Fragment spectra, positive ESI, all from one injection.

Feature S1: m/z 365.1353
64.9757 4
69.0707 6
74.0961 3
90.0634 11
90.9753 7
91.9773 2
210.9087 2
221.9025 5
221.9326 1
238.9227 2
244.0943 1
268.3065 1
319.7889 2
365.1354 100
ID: By mass alone: 74.0961 C4H12N+, 69.0707 C5H9+.

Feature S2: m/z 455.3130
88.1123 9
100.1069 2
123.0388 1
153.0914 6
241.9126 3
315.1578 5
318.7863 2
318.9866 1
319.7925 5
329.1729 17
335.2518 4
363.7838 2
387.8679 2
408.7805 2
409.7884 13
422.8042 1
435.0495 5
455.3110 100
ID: By mass alone: 153.0914 C9H13O2+, 88.1123 C5H14N+.

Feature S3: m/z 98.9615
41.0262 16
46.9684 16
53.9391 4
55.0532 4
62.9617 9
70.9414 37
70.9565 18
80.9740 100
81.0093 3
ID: Reads as inorganic or metal-containing ion. Confidence 0.80.

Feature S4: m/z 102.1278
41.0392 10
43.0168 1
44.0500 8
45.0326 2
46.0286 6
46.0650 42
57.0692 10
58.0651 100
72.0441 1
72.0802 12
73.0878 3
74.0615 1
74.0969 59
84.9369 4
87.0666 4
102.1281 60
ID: Likely Triethylamine, CCN(CC)CC (C6H15N, [M+H]+). Class: Organonitrogen compounds. Confidence 0.80.
Candidates for C6H15N [M+H]+, with the chance of each: Triethylamine, CCN(CC)CC, p=80%; other, p=20%
Peak assignments: 41.0392 C3H5+ (loss of C3H11N); 44.0500 C2H6N+ (loss of C4H10); 46.0650 C2H8N+ (loss of C4H8); 57.0692 C4H9+ (loss of C2H7N); 58.0651 C3H8N+ (loss of C3H8); 72.0802 C4H10N+ (loss of C2H6); 74.0969 C4H12N+ (loss of C2H4); 102.1281 C6H16N+ (precursor)

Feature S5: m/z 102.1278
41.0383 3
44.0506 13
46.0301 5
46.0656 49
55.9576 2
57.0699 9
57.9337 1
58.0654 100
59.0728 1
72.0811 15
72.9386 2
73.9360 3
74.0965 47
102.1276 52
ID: Likely Triethylamine, CCN(CC)CC (C6H15N, [M+H]+). Class: Organonitrogen compounds. Confidence 0.80.
Candidates for C6H15N [M+H]+, with the chance of each: Triethylamine, CCN(CC)CC, p=80%; other, p=20%
Peak assignments: 46.0656 C2H8N+ (loss of C4H8); 57.0699 C4H9+ (loss of C2H7N); 58.0654 C3H8N+ (loss of C3H8); 72.0811 C4H10N+ (loss of C2H6); 74.0965 C4H12N+ (loss of C2H4); 102.1276 C6H16N+ (precursor)

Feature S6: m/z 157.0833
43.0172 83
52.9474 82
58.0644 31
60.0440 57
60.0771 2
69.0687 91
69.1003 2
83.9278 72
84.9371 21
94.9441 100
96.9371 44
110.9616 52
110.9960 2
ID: Unknown.

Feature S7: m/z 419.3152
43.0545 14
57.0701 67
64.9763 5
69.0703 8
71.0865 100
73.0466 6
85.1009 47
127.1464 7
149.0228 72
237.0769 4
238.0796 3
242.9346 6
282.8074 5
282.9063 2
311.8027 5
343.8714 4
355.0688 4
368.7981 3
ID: Ion formula probably C26H43O4+. The call may need more than this one scan. Confidence 0.72.
Peak assignments: 43.0545 C3H7+; 57.0701 C4H9+; 69.0703 C5H9+; 85.1009 C6H13+; 149.0228 C8H5O3+

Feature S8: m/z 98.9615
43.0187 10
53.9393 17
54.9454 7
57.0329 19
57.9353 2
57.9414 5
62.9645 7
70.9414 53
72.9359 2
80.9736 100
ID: Reads as inorganic or metal-containing ion. Confidence 0.80.

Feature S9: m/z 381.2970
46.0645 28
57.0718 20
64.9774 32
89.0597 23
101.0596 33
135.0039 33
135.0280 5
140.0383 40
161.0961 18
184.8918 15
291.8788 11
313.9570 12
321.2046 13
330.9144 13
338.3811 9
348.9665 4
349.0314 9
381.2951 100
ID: By mass alone: 89.0597 C4H9O2+, 46.0645 C2H8N+. Often a marker: 89.0597 (polyethylene glycol unit); isomers are possible.

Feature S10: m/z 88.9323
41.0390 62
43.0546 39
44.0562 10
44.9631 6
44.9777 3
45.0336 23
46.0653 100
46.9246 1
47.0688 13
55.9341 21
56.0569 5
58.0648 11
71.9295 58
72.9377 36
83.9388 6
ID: Reads as iron adduct ion (FeHO2+). Confidence 0.97.

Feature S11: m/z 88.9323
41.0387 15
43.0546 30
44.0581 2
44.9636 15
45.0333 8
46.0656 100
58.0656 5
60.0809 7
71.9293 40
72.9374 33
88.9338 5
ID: Reads as iron adduct ion (FeHO2+). Confidence 0.97.

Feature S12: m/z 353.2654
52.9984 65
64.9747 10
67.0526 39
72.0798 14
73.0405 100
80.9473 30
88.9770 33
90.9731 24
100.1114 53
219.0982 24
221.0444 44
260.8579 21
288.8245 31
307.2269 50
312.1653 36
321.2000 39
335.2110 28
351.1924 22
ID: By mass alone: 100.1114 C6H14N+, 72.0798 C4H10N+.

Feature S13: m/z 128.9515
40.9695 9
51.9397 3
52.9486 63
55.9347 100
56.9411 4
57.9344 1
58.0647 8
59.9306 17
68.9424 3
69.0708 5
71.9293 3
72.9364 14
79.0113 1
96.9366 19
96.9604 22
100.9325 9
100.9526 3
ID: Reads as inorganic or metal-containing ion. Confidence 0.80.

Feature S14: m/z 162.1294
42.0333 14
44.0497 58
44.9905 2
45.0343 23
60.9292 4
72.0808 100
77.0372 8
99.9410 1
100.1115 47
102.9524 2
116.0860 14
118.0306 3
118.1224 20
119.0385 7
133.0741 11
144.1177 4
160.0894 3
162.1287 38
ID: By mass alone: 100.1115 C6H14N+, 72.0808 C4H10N+, 44.0497 C2H6N+.

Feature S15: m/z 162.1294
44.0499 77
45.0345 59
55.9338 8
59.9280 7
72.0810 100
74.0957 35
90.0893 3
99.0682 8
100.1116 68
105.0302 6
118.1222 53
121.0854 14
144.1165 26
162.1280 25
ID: By mass alone: 100.1116 C6H14N+, 74.0957 C4H12N+, 72.0810 C4H10N+, 44.0499 C2H6N+.

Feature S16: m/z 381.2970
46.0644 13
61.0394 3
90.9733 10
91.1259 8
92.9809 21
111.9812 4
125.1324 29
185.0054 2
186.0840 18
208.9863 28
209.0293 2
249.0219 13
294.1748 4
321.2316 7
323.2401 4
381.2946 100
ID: By mass alone: 125.1324 C9H17+, 46.0644 C2H8N+.

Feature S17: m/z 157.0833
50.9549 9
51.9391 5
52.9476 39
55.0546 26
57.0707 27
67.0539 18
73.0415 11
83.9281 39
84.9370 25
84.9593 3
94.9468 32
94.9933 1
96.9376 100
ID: Reads as inorganic or metal-containing ion. Confidence 0.80.

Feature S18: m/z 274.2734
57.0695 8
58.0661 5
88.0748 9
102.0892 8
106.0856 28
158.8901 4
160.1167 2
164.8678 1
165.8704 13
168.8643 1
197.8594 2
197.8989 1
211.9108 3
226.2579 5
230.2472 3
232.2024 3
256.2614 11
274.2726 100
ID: Tentatively Lauryldiethanolamine, CCCCCCCCCCCCN(CCO)CCO or a related isomer (C16H35NO2, [M+H]+). Class: Organonitrogen compounds. Confidence 0.60.
Candidates, with the chance of each: Lauryldiethanolamine, CCCCCCCCCCCCN(CCO)CCO as [M+H]+, p=39%; Palmitic acid, CCCCCCCCCCCCCCCC(=O)O as [M+NH4]+, p=5%; other, p=56%
Peak assignments: 57.0695 C4H9+; 88.0748 C4H10NO+ (loss of C12H26O); 106.0856 C4H12NO2+ (loss of C12H24); 230.2472 C14H32NO+ (loss of C2H4O); 256.2614 C16H34NO+ (loss of H2O); 274.2726 C16H36NO2+ (precursor)

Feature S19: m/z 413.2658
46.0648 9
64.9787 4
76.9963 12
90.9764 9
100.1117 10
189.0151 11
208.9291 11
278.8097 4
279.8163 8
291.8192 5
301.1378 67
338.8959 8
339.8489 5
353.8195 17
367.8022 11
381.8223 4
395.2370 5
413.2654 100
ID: Ion formula probably C24H38NaO4+. Some main peaks are unassigned, so the spectrum may be mixed.

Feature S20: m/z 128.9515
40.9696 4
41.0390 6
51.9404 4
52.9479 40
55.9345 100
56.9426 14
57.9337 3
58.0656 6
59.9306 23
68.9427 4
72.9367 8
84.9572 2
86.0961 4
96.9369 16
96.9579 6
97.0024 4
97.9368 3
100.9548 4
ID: Reads as inorganic or metal-containing ion. Confidence 0.80.

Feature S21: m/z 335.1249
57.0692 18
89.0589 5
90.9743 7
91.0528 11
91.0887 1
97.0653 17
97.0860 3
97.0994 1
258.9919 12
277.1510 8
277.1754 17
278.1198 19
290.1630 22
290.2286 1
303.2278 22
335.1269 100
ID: By mass alone: 97.0653 C6H9O+, 89.0589 C4H9O2+, 57.0692 C4H9+. Often a marker: 89.0589 (polyethylene glycol unit); isomers are possible.

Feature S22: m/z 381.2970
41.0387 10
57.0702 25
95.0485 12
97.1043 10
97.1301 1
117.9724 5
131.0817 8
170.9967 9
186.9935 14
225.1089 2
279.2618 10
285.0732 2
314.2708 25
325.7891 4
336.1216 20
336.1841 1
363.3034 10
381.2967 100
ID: By mass alone: 57.0702 C4H9+, 41.0387 C3H5+.

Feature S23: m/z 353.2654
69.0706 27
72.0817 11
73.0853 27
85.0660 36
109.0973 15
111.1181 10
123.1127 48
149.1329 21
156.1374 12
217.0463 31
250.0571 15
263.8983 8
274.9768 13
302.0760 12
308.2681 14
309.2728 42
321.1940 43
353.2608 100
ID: By mass alone: 149.1329 C11H17+, 69.0706 C5H9+.

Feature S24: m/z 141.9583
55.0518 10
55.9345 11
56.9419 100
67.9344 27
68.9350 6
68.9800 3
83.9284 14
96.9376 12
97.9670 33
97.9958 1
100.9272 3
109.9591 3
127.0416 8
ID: Reads as inorganic or metal-containing ion. Confidence 0.80.

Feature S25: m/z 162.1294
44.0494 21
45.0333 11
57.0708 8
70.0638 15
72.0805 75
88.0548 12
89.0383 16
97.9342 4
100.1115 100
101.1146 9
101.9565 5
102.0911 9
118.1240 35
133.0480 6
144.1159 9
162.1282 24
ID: By mass alone: 100.1115 C6H14N+, 89.0383 C7H5+, 72.0805 C4H10N+, 44.0494 C2H6N+.

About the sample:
Species: Homo sapiens
Instrument: 6545 Q-TOF LC/MS
Data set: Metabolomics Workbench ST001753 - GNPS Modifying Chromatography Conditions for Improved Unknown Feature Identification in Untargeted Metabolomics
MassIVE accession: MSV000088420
